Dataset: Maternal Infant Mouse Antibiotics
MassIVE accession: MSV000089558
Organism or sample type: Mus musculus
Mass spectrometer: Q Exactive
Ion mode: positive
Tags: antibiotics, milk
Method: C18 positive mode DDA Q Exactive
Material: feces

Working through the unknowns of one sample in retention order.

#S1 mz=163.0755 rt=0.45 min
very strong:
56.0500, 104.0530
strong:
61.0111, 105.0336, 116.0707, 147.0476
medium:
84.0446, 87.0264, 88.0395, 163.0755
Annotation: Composition C10H11O2+; not identified further. Much of the strong signal is not assigned to this ion.

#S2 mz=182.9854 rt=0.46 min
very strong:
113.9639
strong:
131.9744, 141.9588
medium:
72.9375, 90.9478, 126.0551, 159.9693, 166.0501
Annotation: Likely inorganic or metal-containing ion.

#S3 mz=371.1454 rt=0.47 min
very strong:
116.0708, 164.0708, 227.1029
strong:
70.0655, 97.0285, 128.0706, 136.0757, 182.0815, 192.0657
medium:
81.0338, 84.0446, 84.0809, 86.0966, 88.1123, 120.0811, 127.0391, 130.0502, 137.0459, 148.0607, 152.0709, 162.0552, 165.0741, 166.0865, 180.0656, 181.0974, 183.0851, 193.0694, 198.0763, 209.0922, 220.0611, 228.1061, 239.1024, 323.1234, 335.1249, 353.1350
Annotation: Tentative composition C16H23N2O8+.
Fragment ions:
  m/z 70.0655 C4H8N+
  m/z 81.0338 C5H5O+
  m/z 84.0446 C4H6NO+
  m/z 84.0809 C5H10N+
  m/z 86.0966 C5H12N+
  m/z 88.1123 C5H14N+
  m/z 97.0285 C5H5O2+
  m/z 116.0708 C5H10NO2+
  m/z 120.0811 C8H10N+
  m/z 127.0391 C6H7O3+
  m/z 128.0706 C6H10NO2+
  m/z 130.0502 C5H8NO3+
  m/z 136.0757 C8H10NO+
  m/z 148.0607 C5H10NO4+
  m/z 152.0709 C8H10NO2+
  m/z 162.0552 C9H8NO2+
  m/z 164.0708 C9H10NO2+
  m/z 166.0865 C9H12NO2+
  m/z 180.0656 C9H10NO3+
  m/z 181.0974 C9H13N2O2+
  m/z 182.0815 C9H12NO3+
  m/z 192.0657 C10H10NO3+
  m/z 198.0763 C9H12NO4+
  m/z 209.0922 C10H13N2O3+
  m/z 220.0611 C11H10NO4+
  m/z 227.1029 C10H15N2O4+
  m/z 239.1024 C11H15N2O4+
  m/z 323.1234 C15H19N2O6+
  m/z 335.1249 C16H19N2O6+
  m/z 353.1350 C16H21N2O7+

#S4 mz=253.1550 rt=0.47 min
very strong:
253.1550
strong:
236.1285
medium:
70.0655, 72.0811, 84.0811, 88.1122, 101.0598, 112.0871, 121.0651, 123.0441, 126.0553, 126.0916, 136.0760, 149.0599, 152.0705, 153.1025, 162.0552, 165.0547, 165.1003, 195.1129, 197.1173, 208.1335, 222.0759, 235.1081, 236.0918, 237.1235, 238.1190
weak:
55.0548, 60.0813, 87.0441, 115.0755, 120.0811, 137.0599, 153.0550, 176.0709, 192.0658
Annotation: [M+H]+ of C13H20N2O3, probably N-(4-aminobutyl)-3-(3,4-dihydroxyphenyl)propanimidic acid, NCCCCNC(=O)CCc1ccc(O)c(O)c1. This scan alone may not settle the call.
Fragment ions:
  m/z 55.0548 C4H7+
  m/z 60.0813 C3H10N+
  m/z 70.0655 C4H8N+
  m/z 72.0811 C4H10N+
  m/z 84.0811 C5H10N+
  m/z 87.0441 C4H7O2+
  m/z 88.1122 C5H14N+
  m/z 101.0598 C5H9O2+
  m/z 115.0755 C6H11O2+
  m/z 120.0811 C8H10N+
  m/z 121.0651 C8H9O+
  m/z 123.0441 C7H7O2+
  m/z 126.0553 C6H8NO2+
  m/z 126.0916 C7H12NO+
  m/z 136.0760 C8H10NO+
  m/z 137.0599 C8H9O2+
  m/z 149.0599 C9H9O2+
  m/z 152.0705 C8H10NO2+
  m/z 153.0550 C8H9O3+
  m/z 153.1025 C8H13N2O+
  m/z 165.0547 C9H9O3+
  m/z 176.0709 C10H10NO2+
  m/z 195.1129 C10H15N2O2+
  m/z 197.1173 C11H17O3+
  m/z 208.1335 C12H18NO2+
  m/z 236.1285 C13H18NO3+
  m/z 237.1235 C12H17N2O3+
  m/z 253.1550 C13H21N2O3+ (precursor)
Structure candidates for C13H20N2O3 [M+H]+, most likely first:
  0.72 N-(4-aminobutyl)-3-(3,4-dihydroxyphenyl)propanimidic acid, NCCCCNC(=O)CCc1ccc(O)c(O)c1
  0.28 something else

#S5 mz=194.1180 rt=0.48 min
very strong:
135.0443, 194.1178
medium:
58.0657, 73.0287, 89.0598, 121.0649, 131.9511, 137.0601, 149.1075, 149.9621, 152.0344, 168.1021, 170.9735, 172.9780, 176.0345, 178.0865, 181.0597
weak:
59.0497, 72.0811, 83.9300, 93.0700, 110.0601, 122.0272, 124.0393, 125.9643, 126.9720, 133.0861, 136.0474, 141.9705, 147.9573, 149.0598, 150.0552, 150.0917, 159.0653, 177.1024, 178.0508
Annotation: C11H16NO2+; most likely C11H15NO2 as [M+H]+. No structure assigned.
Fragment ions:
  m/z 58.0657 C3H8N+
  m/z 59.0497 C3H7O+
  m/z 72.0811 C4H10N+
  m/z 73.0287 C3H5O2+
  m/z 93.0700 C7H9+
  m/z 110.0601 C6H8NO+
  m/z 121.0649 C8H9O+
  m/z 124.0393 C6H6NO2+
  m/z 135.0443 C8H7O2+
  m/z 137.0601 C8H9O2+
  m/z 149.0598 C9H9O2+
  m/z 150.0552 C8H8NO2+
  m/z 150.0917 C9H12NO+
  m/z 168.1021 C9H14NO2+
  m/z 178.0865 C10H12NO2+
  m/z 194.1178 C11H16NO2+ (precursor)
Structure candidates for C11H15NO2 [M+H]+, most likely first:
  0.12 1,3-Benzodioxolylbutanamine, CCC(N)Cc1ccc2c(c1)OCO2
  0.88 something else

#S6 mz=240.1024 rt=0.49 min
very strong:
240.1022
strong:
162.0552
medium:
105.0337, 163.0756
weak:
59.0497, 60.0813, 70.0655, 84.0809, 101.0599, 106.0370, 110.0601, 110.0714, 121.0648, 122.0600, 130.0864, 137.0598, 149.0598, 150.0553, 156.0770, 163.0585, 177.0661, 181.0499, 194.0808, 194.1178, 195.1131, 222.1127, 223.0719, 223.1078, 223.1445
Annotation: C15H14NO2+; most likely C15H13NO2 as [M+H]+. No structure assigned.
Fragment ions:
  m/z 59.0497 C3H7O+
  m/z 70.0655 C4H8N+
  m/z 101.0599 C5H9O2+
  m/z 105.0337 C7H5O+
  m/z 110.0601 C6H8NO+
  m/z 121.0648 C8H9O+
  m/z 122.0600 C7H8NO+
  m/z 137.0598 C8H9O2+
  m/z 149.0598 C9H9O2+
  m/z 150.0553 C8H8NO2+
  m/z 162.0552 C9H8NO2+
  m/z 163.0756 C10H11O2+
  m/z 240.1022 C15H14NO2+ (precursor)

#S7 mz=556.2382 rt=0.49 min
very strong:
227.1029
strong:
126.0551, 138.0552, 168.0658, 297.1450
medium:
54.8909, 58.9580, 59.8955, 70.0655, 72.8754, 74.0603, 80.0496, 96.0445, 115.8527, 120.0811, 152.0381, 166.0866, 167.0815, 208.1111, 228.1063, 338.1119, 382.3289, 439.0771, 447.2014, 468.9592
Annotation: By mass alone: 168.0658 C8H10NO3+, 167.0815 C8H11N2O2+, 166.0866 C9H12NO2+, 138.0552 C7H8NO2+, 126.0551 C6H8NO2+, 120.0811 C8H10N+, 96.0445 C5H6NO+, 80.0496 C5H6N+, 70.0655 C4H8N+.

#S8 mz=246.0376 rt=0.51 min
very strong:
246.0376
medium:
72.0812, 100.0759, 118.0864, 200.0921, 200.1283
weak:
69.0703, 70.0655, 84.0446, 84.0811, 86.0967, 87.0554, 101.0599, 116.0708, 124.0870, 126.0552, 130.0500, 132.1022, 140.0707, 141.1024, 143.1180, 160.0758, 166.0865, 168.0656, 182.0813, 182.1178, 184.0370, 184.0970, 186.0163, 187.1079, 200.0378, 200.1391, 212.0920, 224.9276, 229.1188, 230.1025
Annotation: Composition C10H9NNaO5+; not identified further. This ion alone may not settle the call.
